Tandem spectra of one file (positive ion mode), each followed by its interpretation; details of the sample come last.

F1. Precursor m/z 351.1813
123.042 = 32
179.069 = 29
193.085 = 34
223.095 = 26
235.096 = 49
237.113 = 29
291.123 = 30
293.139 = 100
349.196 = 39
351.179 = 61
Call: Ion C17H28NaO6+, likely [M+Na]+ of C17H28O6; structure open. Confidence 0.81. Eluted at 10.7 min.

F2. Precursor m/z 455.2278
123.042 = 100
137.058 = 45
181.085 = 60 C10H13O3+
197.079 = 31
209.080 = 83
223.096 = 47 C12H15O4+
237.110 = 34
267.123 = 40 C14H19O5+
453.246 = 31
455.230 = 38 C21H36NaO9+ precursor
Call: Ion C21H36NaO9+, likely [M+Na]+ of C21H36O9; structure open. Confidence 0.82. Eluted at 10.7 min.

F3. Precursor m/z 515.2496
123.043 = 100
137.059 = 49
181.086 = 53 C10H13O3+
195.100 = 45
197.081 = 34
209.079 = 33
223.096 = 35
237.113 = 47
255.122 = 37
513.268 = 33
Call: Ion formula probably C23H40NaO11+. A better scan would help confirm this. Confidence 0.62. Eluted at 10.8 min.

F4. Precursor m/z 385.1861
121.063 = 30
123.043 = 64
137.056 = 18
179.071 = 17
181.085 = 37 C10H13O3+
183.064 = 71
195.100 = 15
197.080 = 21
237.112 = 17
255.122 = 100
Call: Ion formula probably C17H30NaO8+. Confidence 0.60. Eluted at 10.8 min.

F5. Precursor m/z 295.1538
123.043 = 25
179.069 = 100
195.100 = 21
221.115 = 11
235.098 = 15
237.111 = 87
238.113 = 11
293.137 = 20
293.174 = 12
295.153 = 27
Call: Ion formula probably C14H24NaO5+. Confidence 0.80. Eluted at 10.9 min.
Ranked candidates for C14H24O5 [M+Na]+: 1,2-bis[(4S)-2,2-dimethyl-1,3-dioxolan-4-yl]but-3-en-2-ol, C=CC(O)(CC1COC(C)(C)O1)C1COC(C)(C)O1 (16%); none of these (84%)

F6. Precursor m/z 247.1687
83.059 = 4
107.062 = 11
124.088 = 100 C6H10N3+
125.090 = 5
148.087 = 15 C8H10N3+
149.092 = 3
165.118 = 6
Call: Ion formula probably C12H19N6+. Confidence 0.74. Eluted at 10.9 min.

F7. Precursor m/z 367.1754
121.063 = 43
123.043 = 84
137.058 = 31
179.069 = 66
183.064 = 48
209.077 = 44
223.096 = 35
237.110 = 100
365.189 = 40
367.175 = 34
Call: Ion formula probably C17H28NaO7+. A better scan would help confirm this. Confidence 0.68. Eluted at 10.9 min.

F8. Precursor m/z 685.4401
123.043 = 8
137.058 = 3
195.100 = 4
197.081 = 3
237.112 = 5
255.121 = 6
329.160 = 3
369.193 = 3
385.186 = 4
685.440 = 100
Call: Ion formula probably C42H63NaO4P+. Another ion of the same compound would help confirm this. Eluted at 10.9 min.

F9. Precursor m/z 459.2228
123.043 = 100
137.058 = 44
165.052 = 33 C7H10NaO3+
181.085 = 45 C10H13O3+
183.065 = 59 C9H11O4+
195.100 = 25
197.080 = 52
237.112 = 29
255.122 = 69
269.138 = 51
Call: Ion formula probably C20H36NaO10+. Another ion of the same compound would help confirm this. Confidence 0.84. Eluted at 11.0 min.

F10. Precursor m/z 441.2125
123.043 = 100
137.058 = 39
181.084 = 60 C8H14NaO3+
183.065 = 41 C9H11O4+
195.101 = 35
197.080 = 29
209.079 = 39
237.111 = 57
251.127 = 29
255.121 = 32
Call: Ion C20H34NaO9+, likely [M+Na]+ of C20H34O9; structure open. A better scan would help confirm this. Confidence 0.80. Eluted at 11.1 min.

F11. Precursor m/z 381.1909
121.063 = 61
123.042 = 58
179.070 = 34
181.084 = 37 C8H14NaO3+
193.085 = 39
209.079 = 100
223.096 = 46 C12H15O4+
237.111 = 47
379.177 = 29
381.191 = 47 C18H30NaO7+ precursor
Call: Ion C18H30NaO7+, likely [M+Na]+ of C18H30O7; structure open. A better scan would help confirm this. Confidence 0.86. Eluted at 11.1 min.

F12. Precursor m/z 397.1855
121.062 = 32
123.042 = 61
179.069 = 45
181.085 = 37 C10H13O3+
207.100 = 37
209.078 = 100
223.096 = 38
237.111 = 41
267.122 = 48
397.184 = 34 C18H30NaO8+ precursor
Call: Ion C18H30NaO8+, likely [M+Na]+ of C18H30O8; structure open. A better scan would help confirm this. Confidence 0.80. Eluted at 11.1 min.

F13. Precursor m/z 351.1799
123.043 = 34
179.069 = 29
235.096 = 99
237.111 = 35
291.121 = 29 C14H20NaO5+
291.160 = 31 C17H23O4+
293.136 = 100
349.166 = 34
349.201 = 59
351.179 = 76 C17H28NaO6+ precursor
Call: Ion C17H28NaO6+, likely [M+Na]+ of C17H28O6; structure open. Confidence 0.81. Eluted at 11.2 min.

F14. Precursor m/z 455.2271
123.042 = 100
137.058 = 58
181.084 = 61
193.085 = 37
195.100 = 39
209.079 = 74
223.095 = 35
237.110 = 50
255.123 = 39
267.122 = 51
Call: Ranked ion formulas (unconfirmed): C21H36NaO9+ 0.08. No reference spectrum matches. Eluted at 11.2 min.

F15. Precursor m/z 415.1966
123.042 = 100
137.059 = 31
179.069 = 14
181.085 = 25
193.084 = 20 C9H14NaO3+
197.078 = 18
209.080 = 53
223.095 = 28
255.121 = 58
415.200 = 23
Call: Ion formula probably C18H32NaO9+. Another ion of the same compound would help confirm this. Confidence 0.83. Eluted at 11.3 min.

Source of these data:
Species: Ceratotherium simum simum
Mass spectrometer: maXis
Preparation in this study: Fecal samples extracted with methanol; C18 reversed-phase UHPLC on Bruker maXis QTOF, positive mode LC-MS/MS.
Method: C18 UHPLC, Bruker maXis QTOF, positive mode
Extract: methanol
Material: feces
Project: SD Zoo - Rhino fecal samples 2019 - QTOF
Tags: rhino, transition, fecal metabolome
Accession: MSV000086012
